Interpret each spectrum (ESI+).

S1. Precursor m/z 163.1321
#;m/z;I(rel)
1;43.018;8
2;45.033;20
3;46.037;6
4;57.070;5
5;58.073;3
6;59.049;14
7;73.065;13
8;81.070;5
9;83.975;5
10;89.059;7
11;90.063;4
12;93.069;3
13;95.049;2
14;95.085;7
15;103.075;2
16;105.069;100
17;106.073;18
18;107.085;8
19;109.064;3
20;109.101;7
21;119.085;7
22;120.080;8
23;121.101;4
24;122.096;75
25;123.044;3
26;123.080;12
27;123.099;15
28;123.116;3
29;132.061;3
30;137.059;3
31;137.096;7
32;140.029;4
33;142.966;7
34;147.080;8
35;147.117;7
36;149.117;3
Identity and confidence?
Ion formula probably C8H19O3+. Some main peaks are unassigned, so the spectrum may be mixed. tR 787 s.

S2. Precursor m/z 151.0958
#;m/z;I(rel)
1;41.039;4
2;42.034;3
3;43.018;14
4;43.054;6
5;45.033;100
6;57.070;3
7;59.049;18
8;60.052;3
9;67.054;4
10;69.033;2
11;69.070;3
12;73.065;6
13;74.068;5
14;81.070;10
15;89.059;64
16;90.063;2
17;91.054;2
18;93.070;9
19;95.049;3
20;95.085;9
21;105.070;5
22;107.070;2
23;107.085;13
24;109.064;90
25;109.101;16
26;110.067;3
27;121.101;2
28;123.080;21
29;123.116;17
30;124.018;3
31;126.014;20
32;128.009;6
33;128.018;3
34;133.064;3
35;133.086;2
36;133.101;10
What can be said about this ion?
C6H15O4+; most likely C6H14O4 as [M+H]+. No structure assigned. tR 803 s.

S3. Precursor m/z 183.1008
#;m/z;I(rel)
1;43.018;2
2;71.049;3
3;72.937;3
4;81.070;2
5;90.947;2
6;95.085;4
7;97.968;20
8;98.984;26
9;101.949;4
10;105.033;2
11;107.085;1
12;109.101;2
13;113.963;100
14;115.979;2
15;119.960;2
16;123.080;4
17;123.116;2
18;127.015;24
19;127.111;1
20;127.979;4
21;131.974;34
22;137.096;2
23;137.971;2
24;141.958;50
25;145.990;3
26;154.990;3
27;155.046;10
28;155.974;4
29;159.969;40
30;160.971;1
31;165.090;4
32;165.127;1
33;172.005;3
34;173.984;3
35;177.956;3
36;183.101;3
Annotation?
Ion formula probably C10H15O3+. Another ion of the same compound would help confirm this. Some main peaks are unassigned, so the spectrum may be mixed. tR 814 s.

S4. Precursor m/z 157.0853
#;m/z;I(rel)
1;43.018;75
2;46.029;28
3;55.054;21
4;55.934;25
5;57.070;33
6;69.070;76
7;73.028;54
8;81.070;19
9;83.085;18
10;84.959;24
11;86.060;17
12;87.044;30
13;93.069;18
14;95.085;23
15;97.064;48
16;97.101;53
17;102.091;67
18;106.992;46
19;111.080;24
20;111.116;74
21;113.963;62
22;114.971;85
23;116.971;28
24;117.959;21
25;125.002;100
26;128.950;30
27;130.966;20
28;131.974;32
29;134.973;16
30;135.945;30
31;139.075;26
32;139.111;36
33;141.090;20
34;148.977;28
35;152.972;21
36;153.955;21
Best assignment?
C8H13O3+; most likely C8H12O3 as [M+H]+. No structure assigned. Some main peaks are unassigned, so the spectrum may be mixed. tR 814 s.

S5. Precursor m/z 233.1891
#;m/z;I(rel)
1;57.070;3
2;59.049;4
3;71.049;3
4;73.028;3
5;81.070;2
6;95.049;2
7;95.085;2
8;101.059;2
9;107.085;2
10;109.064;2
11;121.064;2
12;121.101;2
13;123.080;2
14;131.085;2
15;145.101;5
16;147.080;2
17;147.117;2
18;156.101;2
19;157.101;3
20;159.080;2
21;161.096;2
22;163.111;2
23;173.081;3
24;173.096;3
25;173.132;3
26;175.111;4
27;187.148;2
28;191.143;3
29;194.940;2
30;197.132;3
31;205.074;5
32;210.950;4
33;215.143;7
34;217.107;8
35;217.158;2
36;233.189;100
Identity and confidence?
Ion formula probably C16H25O+. The call may need more than this one scan. tR 803 s.
Fragment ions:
- 233.189 C16H25O+ precursor
- 217.158 C15H21O+ loss of CH4
- 191.143 C13H19O+ loss of C3H6
- 187.148 C14H19+ loss of C2H6O
- 175.111 C12H15O+ loss of C4H10
- 173.132 C13H17+ loss of C3H8O
- 163.111 C11H15O+ loss of C5H10
- 161.096 C11H13O+ loss of C5H12
- 147.117 C11H15+ loss of C5H10O
- 147.080 C10H11O+ loss of C6H14
- 145.101 C11H13+ loss of C5H12O
- 131.085 C10H11+ loss of C6H14O
- 123.080 C8H11O+ loss of C8H14
- 121.101 C9H13+ loss of C7H12O
- 121.064 C8H9O+ loss of C8H16
- 109.064 C7H9O+ loss of C9H16
- 107.085 C8H11+ loss of C8H14O
- 95.085 C7H11+ loss of C9H14O
- 95.049 C6H7O+ loss of C10H18
- 81.070 C6H9+ loss of C10H16O
- 71.049 C4H7O+ loss of C12H18
- 59.049 C3H7O+ loss of C13H18
- 57.070 C4H9+ loss of C12H16O

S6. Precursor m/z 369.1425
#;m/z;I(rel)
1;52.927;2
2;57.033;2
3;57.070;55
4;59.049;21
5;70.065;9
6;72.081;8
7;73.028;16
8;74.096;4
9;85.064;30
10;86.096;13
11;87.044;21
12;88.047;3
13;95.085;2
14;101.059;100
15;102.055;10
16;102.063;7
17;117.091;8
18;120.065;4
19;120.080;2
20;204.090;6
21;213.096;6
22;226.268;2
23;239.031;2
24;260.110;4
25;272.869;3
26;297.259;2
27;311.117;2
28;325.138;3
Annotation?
Small ions: 117.091 C6H13O2+, 102.055 C4H8NO2+, 101.059 C5H9O2+, 87.044 C4H7O2+, 86.096 C5H12N+, 85.064 C5H9O+, 73.028 C3H5O2+, 72.081 C4H10N+, 70.065 C4H8N+, 59.049 C3H7O+, 57.070 C4H9+. Formula candidates: C20H21N2O5+ (79% of fragment height); C12H25N4O7S+ (83% of fragment height). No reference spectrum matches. tR 799 s.

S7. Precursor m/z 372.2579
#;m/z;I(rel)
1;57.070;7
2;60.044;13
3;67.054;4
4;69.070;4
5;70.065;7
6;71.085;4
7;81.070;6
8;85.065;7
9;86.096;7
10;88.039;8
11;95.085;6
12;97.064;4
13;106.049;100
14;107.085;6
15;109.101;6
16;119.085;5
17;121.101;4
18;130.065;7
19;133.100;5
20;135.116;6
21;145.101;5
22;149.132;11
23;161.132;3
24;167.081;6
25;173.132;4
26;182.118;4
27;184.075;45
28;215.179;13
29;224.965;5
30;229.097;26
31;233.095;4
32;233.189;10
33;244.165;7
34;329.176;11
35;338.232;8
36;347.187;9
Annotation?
Small ions: 167.081 C8H11N2O2+, 149.132 C11H17+, 135.116 C10H15+, 133.100 C10H13+, 130.065 C9H8N+, 109.101 C8H13+, 107.085 C8H11+, 106.049 C3H8NO3+, 95.085 C7H11+, 88.039 C3H6NO2+, 86.096 C5H12N+, 85.065 C5H9O+, 81.070 C6H9+, 70.065 C4H8N+, 60.044 C2H6NO+, 57.070 C4H9+. No formula scored well. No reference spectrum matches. tR 792 s.

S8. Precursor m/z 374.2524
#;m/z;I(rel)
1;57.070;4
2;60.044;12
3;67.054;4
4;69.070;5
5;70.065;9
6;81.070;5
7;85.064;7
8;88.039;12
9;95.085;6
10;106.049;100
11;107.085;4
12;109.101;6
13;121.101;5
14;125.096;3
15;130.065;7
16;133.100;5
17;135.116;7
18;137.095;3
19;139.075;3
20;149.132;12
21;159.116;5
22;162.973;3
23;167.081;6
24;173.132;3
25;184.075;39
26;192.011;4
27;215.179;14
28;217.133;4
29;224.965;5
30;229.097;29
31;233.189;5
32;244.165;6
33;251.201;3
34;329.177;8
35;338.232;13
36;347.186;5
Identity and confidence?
Precursor loses 2 H2O to 338.232. Formula candidates: C19H36NO6+ (81% of fragment height). If C19H36NO6+: fragments: 338.232 C19H32NO4+, 233.189 C16H25O+, 215.179 C16H23+, 184.075 C12H10NO+, 159.116 C12H15+, 149.132 C11H17+, 135.116 C10H15+, 133.100 C10H13+, 130.065 C9H8N+, 121.101 C9H13+, 109.101 C8H13+, 107.085 C8H11+, 106.049 C3H8NO3+, 95.085 C7H11+, 88.039 C3H6NO2+, 85.064 C5H9O+, 81.070 C6H9+, 70.065 C4H8N+, 69.070 C5H9+, 67.054 C5H7+, 60.044 C2H6NO+, 57.070 C4H9+. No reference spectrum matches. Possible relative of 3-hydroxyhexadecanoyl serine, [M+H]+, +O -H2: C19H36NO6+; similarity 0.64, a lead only. tR 794 s.

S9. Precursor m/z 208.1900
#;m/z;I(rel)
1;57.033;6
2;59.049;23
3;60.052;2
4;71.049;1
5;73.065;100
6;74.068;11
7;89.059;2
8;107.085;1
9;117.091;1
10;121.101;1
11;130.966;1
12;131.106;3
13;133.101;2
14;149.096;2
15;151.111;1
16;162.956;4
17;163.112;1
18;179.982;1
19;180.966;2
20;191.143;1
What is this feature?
C10H26NO3+; most likely C10H22O3 as [M+NH4]+. No structure assigned. Class: Organooxygen compounds. tR 801 s.
Fragment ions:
- 73.065 C4H9O+ loss of C6H17NO2
- 59.049 C3H7O+ loss of C7H19NO2
- 57.033 C3H5O+ loss of C7H21NO2

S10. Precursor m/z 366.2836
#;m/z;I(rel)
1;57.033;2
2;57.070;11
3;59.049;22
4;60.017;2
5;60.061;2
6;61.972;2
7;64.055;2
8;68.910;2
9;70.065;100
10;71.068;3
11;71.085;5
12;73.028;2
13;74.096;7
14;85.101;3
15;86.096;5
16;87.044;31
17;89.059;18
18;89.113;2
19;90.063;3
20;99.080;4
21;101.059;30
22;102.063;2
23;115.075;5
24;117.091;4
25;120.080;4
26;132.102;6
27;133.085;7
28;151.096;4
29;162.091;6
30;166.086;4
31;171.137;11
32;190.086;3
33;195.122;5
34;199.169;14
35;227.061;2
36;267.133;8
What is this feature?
Ion formula probably C18H40NO6+. The call may need more than this one scan. tR 810 s.
Fragment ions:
- 199.169 C12H23O2+ loss of C6H17NO4
- 195.122 C8H19O5+ loss of C10H21NO
- 171.137 C10H19O2+ loss of C8H21NO4
- 166.086 C9H12NO2+
- 162.091 C10H12NO+
- 133.085 C6H13O3+
- 115.075 C6H11O2+
- 101.059 C5H9O2+
- 89.059 C4H9O2+
- 87.044 C4H7O2+
- 71.085 C5H11+
- 59.049 C3H7O+
- 57.070 C4H9+

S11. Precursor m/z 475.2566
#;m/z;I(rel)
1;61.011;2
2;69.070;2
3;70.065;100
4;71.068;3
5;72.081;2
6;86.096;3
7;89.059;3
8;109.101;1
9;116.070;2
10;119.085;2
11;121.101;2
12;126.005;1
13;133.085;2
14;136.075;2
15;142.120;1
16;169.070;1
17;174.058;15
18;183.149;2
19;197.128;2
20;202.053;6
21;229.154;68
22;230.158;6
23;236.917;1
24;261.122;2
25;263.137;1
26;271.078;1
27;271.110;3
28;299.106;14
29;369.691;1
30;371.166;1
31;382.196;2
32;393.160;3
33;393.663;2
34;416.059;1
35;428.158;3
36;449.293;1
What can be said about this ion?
Ion formula probably C21H39N4O6S+. tR 788 s.
Fragment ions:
- 299.106 C13H19N2O4S+ loss of C8H20N2O2
- 229.154 C11H21N2O3+
- 202.053 C8H12NO3S+
- 174.058 C7H12NO2S+
- 70.065 C4H8N+

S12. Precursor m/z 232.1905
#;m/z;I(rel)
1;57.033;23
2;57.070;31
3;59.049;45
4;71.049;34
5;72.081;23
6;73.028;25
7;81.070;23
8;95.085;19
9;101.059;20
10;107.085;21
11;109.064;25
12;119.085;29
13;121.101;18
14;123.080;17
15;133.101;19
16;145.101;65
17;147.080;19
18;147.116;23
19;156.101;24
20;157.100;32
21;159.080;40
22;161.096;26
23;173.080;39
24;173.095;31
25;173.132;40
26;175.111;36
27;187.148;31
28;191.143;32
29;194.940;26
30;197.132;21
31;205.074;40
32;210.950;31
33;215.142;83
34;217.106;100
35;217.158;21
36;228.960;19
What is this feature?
Ion formula probably C12H26NO3+. Some main peaks are unassigned, so the spectrum may be mixed. tR 805 s.

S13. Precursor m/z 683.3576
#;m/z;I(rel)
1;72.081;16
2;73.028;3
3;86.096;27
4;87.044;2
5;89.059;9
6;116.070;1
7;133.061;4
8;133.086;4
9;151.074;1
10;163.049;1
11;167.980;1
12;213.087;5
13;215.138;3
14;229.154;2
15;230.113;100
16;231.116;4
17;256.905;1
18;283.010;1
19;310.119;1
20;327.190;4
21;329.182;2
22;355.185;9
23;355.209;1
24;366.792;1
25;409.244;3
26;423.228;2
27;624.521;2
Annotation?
C31H51N6O11+; most likely C31H50N6O11 as [M+H]+. No structure assigned. tR 788 s.
Fragment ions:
- 355.185 C17H27N2O6+
- 230.113 C9H16N3O4+
- 213.087 C9H13N2O4+
- 133.086 C6H13O3+
- 133.061 C4H9N2O3+
- 89.059 C4H9O2+
- 86.096 C5H12N+
- 72.081 C4H10N+

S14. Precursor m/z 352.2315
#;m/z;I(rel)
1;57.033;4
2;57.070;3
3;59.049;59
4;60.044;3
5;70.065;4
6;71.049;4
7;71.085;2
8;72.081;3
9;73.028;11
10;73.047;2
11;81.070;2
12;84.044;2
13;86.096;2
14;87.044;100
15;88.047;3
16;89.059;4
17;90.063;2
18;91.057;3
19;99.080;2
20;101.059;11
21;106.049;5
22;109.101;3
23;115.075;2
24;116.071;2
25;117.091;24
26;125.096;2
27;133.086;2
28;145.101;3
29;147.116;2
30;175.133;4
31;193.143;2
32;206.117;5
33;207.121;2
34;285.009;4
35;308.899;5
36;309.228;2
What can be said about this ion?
C16H34NO7+; most likely C16H30O7 as [M+NH4]+. No structure assigned. tR 814 s.
Fragment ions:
- 117.091 C6H13O2+
- 101.059 C5H9O2+
- 89.059 C4H9O2+
- 87.044 C4H7O2+
- 73.028 C3H5O2+
- 59.049 C3H7O+
- 57.033 C3H5O+

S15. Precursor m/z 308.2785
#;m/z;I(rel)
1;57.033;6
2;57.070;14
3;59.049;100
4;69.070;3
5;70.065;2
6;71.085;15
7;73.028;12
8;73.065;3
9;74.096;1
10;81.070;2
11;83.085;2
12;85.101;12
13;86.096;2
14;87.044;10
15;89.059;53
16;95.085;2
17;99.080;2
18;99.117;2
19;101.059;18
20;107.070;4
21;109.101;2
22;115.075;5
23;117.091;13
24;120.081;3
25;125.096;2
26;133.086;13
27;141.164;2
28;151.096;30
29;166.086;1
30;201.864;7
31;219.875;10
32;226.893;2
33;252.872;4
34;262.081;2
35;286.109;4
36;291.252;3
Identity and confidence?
[M+NH4]+ of C16H34O4; a weak lead is 2-[2-(2-decoxyethoxy)ethoxy]ethanol, CCCCCCCCCCOCCOCCOCCO or something close to it. Class: Organooxygen compounds. tR 792 s.
Fragment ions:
- 151.096 C6H15O4+ loss of C10H23N
- 117.091 C6H13O2+ loss of C10H25NO2
- 115.075 C6H11O2+ loss of C10H27NO2
- 107.070 C4H11O3+
- 101.059 C5H9O2+
- 87.044 C4H7O2+
- 85.101 C6H13+
- 73.028 C3H5O2+
- 71.085 C5H11+
- 59.049 C3H7O+
- 57.070 C4H9+
- 57.033 C3H5O+
Structure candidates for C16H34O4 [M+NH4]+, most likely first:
- 14% 2-[2-(2-decoxyethoxy)ethoxy]ethanol, CCCCCCCCCCOCCOCCOCCO
- 86% not listed

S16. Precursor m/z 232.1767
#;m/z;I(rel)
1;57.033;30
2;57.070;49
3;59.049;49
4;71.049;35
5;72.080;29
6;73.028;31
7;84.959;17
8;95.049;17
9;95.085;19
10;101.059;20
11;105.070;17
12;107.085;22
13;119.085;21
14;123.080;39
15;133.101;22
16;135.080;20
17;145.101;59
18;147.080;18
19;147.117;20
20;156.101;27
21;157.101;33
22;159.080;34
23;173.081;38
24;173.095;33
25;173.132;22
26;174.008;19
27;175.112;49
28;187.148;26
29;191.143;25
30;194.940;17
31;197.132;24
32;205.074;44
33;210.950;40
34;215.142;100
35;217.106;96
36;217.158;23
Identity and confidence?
Small ions: 107.085 C8H11+, 95.085 C7H11+, 72.080 C4H10N+, 57.070 C4H9+. No formula scored well. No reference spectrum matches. tR 805 s.

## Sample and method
Source: Archangium primigenium
Instrument: Orbitrap Fusion
Method: Orbitrap Fusion
Dataset: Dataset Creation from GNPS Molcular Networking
Tags: Archangium
Accession: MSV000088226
